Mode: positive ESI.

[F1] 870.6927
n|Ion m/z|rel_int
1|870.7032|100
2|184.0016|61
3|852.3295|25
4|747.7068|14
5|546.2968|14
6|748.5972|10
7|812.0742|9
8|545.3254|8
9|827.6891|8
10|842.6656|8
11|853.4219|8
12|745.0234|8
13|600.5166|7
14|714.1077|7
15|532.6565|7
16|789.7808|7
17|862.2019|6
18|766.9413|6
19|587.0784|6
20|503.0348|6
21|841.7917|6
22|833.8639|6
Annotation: Ion formula probably C50H97NO8P+. A better scan would help confirm this. It comes off at 64.9 min.

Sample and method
Organism or sample type: Homo sapiens
Acquired on: LTQ Orbitrap Velos
Strain: Calu-3
Extract: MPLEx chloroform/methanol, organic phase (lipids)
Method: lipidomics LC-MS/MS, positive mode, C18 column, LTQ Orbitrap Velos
Treatment: mock infection
Material: cultured lung cells, lipid extract
Time: 12 h
Dataset: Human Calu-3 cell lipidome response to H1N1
